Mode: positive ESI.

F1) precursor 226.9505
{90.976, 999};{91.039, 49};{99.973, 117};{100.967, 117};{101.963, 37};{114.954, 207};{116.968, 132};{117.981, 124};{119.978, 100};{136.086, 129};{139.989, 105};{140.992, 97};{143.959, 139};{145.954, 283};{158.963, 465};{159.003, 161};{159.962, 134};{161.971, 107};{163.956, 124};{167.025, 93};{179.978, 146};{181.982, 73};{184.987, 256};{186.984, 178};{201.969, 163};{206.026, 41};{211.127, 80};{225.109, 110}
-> Reads as inorganic or metal-containing ion. This scan alone may not settle the call. (p = 0.77). Eluted at 566 s.

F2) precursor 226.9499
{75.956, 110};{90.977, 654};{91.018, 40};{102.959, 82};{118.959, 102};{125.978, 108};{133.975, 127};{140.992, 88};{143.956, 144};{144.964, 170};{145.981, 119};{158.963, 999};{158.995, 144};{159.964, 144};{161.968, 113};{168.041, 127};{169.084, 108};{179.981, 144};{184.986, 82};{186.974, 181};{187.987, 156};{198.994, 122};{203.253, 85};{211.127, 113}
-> Reads as inorganic or metal-containing ion. This scan alone may not settle the call. (p = 0.71). Eluted at 567 s.

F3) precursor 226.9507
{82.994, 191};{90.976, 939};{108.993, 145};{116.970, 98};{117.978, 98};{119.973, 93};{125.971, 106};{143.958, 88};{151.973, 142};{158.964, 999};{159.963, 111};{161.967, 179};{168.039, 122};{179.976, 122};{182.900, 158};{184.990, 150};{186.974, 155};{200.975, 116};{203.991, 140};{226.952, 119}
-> Reads as inorganic or metal-containing ion. This scan alone may not settle the call. (p = 0.78). Eluted at 570 s.

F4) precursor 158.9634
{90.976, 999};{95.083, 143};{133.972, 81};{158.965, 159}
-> Reads as inorganic or metal-containing ion. This scan alone may not settle the call. (p = 0.63). Eluted at 570 s.

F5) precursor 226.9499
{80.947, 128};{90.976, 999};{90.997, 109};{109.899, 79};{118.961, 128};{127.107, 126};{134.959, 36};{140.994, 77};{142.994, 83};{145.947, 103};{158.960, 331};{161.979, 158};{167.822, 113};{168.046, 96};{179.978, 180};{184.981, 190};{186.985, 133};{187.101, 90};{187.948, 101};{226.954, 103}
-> Reads as inorganic or metal-containing ion. This scan alone may not settle the call. (p = 0.77). Eluted at 571 s.

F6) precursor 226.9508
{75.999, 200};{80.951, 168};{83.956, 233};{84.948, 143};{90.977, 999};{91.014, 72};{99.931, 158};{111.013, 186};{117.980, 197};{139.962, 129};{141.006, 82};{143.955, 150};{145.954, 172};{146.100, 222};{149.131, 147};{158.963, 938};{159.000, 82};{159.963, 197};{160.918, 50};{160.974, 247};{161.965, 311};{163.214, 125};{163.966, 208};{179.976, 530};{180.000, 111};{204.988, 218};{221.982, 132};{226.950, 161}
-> Reads as inorganic or metal-containing ion. This scan alone may not settle the call. (p = 0.78). Eluted at 573 s.

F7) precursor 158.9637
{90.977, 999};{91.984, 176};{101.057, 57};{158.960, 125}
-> Reads as inorganic or metal-containing ion. This scan alone may not settle the call. (p = 0.75). Eluted at 573 s.

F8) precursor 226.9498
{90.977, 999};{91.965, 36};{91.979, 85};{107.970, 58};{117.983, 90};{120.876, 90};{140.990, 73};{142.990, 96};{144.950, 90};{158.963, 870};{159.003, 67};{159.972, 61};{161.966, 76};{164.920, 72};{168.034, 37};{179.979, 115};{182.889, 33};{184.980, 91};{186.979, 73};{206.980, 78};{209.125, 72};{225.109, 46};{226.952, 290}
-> Reads as inorganic or metal-containing ion. (p = 0.80). Eluted at 576 s.

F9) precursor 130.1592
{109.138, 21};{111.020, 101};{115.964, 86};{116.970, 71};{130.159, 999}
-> Best ion formula, uncertain: C8H20N+. Eluted at 576 s.

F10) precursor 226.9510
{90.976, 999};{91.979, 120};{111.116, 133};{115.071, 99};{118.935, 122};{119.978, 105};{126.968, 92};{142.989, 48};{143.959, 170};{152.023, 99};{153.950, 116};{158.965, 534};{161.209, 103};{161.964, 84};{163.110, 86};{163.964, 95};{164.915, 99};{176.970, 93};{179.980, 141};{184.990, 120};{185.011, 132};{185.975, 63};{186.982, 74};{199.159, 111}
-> Reads as inorganic or metal-containing ion. This scan alone may not settle the call. (p = 0.78). Eluted at 577 s.

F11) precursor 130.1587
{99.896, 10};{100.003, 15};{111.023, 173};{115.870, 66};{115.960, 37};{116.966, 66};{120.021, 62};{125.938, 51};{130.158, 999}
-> Best ion formula, uncertain: C8H20N+. Eluted at 577 s.

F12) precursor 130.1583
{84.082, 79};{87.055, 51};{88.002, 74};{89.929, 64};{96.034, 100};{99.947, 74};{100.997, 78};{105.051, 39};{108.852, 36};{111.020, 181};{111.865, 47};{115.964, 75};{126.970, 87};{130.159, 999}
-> Best ion formula, uncertain: C8H20N+. Eluted at 579 s.

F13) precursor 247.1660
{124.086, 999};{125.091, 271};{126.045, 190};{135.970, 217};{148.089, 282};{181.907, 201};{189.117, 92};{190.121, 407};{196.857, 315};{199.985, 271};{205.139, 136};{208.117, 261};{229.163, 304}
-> Best ion formula, uncertain: C12H19N6+. This scan alone may not settle the call. Eluted at 580 s.

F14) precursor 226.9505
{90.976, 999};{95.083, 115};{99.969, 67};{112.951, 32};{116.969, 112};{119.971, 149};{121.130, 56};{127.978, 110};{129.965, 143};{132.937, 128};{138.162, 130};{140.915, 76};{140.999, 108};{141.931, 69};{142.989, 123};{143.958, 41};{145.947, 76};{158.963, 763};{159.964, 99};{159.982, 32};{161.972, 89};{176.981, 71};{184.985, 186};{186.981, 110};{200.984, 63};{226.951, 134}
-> Reads as inorganic or metal-containing ion. (p = 0.80). Eluted at 581 s.

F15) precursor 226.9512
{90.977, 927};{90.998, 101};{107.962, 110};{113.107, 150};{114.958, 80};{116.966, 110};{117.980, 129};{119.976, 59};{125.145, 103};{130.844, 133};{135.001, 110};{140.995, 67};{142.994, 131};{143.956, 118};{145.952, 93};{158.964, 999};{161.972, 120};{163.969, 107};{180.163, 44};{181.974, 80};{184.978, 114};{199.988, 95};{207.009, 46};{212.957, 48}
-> Reads as inorganic or metal-containing ion. This scan alone may not settle the call. (p = 0.78). Eluted at 583 s.

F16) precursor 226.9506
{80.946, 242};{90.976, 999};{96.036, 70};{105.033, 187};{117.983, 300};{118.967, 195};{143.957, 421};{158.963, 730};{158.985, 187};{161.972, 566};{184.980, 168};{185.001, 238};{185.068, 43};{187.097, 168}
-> Reads as inorganic or metal-containing ion. (p = 0.80). Eluted at 584 s.

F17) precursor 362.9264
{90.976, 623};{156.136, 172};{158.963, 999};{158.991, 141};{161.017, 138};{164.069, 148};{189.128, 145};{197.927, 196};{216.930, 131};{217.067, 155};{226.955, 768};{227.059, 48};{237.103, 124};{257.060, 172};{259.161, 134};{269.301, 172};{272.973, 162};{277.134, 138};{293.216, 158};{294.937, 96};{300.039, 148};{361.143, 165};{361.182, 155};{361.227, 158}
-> Reads as inorganic or metal-containing ion. This scan alone may not settle the call. (p = 0.71). Eluted at 585 s.

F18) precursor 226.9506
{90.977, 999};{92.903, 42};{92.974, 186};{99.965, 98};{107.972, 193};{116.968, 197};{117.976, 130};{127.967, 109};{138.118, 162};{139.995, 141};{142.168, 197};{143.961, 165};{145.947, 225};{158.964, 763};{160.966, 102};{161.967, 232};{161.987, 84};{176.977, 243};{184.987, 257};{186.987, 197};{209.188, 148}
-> Reads as inorganic or metal-containing ion. This scan alone may not settle the call. (p = 0.78). Eluted at 586 s.

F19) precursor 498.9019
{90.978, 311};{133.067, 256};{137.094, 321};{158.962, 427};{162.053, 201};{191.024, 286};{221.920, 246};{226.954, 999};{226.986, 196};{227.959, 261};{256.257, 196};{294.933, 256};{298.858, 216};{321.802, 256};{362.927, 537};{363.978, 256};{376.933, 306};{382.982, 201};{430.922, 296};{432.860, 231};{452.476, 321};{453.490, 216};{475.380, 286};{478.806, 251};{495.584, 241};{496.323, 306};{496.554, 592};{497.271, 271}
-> Reads as inorganic or metal-containing ion. This scan alone may not settle the call. (p = 0.60). Eluted at 590 s.

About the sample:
Acquired on: maXis
Method: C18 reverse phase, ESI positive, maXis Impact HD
Run type: blank
Dataset: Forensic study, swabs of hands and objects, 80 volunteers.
